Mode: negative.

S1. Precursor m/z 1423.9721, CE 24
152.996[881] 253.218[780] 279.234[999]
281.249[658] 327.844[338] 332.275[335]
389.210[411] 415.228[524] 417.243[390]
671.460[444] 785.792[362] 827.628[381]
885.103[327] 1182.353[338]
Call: Best ion formula, uncertain: C79H141O17P2-. RT = 13.6 min.
Assigned peaks: 417.243 = C21H38O6P- | 415.228 = C28H31O3- | 389.210 = C19H34O6P- | 281.249 = C18H33O2- | 279.234 = C18H31O2- | 253.218 = C16H29O2- | 152.996 = C3H6O5P-

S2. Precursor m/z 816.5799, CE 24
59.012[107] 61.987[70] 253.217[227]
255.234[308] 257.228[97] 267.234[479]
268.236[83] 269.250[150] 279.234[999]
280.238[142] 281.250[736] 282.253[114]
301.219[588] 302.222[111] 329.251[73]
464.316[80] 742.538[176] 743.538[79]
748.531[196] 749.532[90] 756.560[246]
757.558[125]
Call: Best ion formula, uncertain: C44H83NO10P-. RT = 13.6 min.
Assigned peaks: 748.531 = C43H75NO7P- (CH8O3 lost) | 464.316 = C23H47NO6P- | 301.219 = C20H29O2- | 281.250 = C18H33O2- | 279.234 = C18H31O2- | 269.250 = C17H33O2- | 267.234 = C17H31O2- | 257.228 = C19H29- | 255.234 = C16H31O2- | 253.217 = C16H29O2-

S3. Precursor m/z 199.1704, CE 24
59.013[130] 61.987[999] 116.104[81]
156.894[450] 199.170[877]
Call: Likely inorganic or metal-containing ion. The spectrum may be mixed. RT = 13.6 min

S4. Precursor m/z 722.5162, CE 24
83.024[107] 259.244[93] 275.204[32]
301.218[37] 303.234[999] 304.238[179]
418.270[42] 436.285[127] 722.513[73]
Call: Likely formula C41H74NO7P ([M-H]-, ion C41H73NO7P-). Class: Glycerophospholipids. A better scan would help confirm this. RT = 13.6 min.
Assigned peaks: 722.513 = precursor | 436.285 = C21H43NO6P- | 303.234 = C20H31O2- | 259.244 = C19H31-

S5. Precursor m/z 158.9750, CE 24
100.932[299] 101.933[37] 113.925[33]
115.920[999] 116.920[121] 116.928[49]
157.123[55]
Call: Likely inorganic or metal-containing ion. RT = 13.6 min

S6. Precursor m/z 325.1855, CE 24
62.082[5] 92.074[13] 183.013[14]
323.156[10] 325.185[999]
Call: Composition C18H29O3S-; not identified further. A better scan would help confirm this. RT = 13.6 min

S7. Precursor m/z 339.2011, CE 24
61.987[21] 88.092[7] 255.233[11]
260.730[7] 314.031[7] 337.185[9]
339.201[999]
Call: Best ion formula, uncertain: C19H31O3S-. A better scan would help confirm this. RT = 13.6 min

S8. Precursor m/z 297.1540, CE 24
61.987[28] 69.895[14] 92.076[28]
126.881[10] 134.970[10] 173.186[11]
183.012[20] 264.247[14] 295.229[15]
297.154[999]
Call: Composition C16H25O3S-; not identified further. A better scan would help confirm this. RT = 13.6 min

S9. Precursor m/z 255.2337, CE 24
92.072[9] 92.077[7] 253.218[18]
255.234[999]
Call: Best ion formula, uncertain: C16H31O2-. May be an in-source fragment. RT = 13.7 min

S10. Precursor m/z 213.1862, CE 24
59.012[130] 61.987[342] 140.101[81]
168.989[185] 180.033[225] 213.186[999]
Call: Best ion formula, uncertain: C13H25O2-. The spectrum may be mixed. RT = 13.7 min

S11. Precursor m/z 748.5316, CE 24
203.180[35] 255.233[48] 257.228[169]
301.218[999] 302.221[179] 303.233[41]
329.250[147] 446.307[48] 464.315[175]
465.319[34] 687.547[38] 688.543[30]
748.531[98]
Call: Likely formula C43H76NO7P ([M-H]-, ion C43H75NO7P-). Class: Glycerophospholipids. A better scan would help confirm this. RT = 13.7 min.
Assigned peaks: 748.531 = precursor | 464.315 = C23H47NO6P- | 329.250 = C22H33O2- | 303.233 = C20H31O2- | 301.218 = C20H29O2- | 257.228 = C19H29- | 255.233 = C16H31O2-

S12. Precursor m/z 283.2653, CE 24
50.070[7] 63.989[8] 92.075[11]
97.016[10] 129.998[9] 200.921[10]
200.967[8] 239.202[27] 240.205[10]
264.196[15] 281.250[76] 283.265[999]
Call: Composition C18H35O2-; not identified further. May be an in-source fragment. RT = 13.7 min

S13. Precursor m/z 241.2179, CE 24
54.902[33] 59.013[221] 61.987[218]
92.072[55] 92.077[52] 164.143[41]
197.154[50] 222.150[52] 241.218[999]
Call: Composition C15H29O2-; not identified further. May be an in-source fragment. RT = 13.7 min

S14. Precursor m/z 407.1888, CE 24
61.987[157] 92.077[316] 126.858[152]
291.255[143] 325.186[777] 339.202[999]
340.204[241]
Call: Best ion formula, uncertain: C20H32NaO5S-. Another ion of the same compound would help confirm this. RT = 13.7 min

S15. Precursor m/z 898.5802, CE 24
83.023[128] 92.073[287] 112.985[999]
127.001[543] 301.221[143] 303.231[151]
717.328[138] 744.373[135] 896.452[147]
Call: Best ion formula, uncertain: C46H86NNaO12P-. Another ion of the same compound would help confirm this. RT = 13.7 min

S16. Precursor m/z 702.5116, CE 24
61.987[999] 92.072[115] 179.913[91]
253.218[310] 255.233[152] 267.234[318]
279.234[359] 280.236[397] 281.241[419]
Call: Composition C38H73NO8P-; not identified further. RT = 13.7 min.
Assigned peaks: 279.234 = C18H31O2- | 267.234 = C17H31O2- | 255.233 = C16H31O2- | 253.218 = C16H29O2- | 92.072 = C3H10NO2-

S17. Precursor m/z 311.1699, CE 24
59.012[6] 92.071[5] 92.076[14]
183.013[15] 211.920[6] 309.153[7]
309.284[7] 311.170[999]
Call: Likely formula C17H28O3S ([M-H]-, ion C17H27O3S-). RT = 13.7 min

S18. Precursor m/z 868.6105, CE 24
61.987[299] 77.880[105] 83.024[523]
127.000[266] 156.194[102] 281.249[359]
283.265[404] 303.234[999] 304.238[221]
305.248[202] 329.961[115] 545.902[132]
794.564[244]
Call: Composition C48H87NO10P-; not identified further. RT = 13.7 min

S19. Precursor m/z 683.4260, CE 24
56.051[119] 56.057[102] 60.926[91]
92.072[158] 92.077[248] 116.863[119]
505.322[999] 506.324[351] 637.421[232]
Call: Candidate ion formulas, none certain: C34H59N4O10- (66% of fragment height). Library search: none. RT = 13.8 min

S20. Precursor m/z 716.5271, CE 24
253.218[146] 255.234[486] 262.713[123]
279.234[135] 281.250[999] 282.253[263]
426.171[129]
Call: A weak lead: PE 34:1, C39H76NO8P, [M-H]-. RT = 13.8 min.
Assigned peaks: 281.250 = C18H33O2- | 279.234 = C18H31O2- | 255.234 = C16H31O2- | 253.218 = C16H29O2-

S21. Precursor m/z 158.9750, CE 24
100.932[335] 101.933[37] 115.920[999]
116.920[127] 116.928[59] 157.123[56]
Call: Likely inorganic or metal-containing ion. RT = 13.8 min

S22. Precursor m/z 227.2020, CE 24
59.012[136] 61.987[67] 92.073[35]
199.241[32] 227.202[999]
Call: Composition C14H27O2-; not identified further. May be an in-source fragment. RT = 13.8 min

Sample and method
Sample origin: Homo sapiens
Acquired on: Thermo Q Exactive Orbitrap
Strain: THP1
Genotype: IFITM3 overexpression
Material: cultured cells
Sample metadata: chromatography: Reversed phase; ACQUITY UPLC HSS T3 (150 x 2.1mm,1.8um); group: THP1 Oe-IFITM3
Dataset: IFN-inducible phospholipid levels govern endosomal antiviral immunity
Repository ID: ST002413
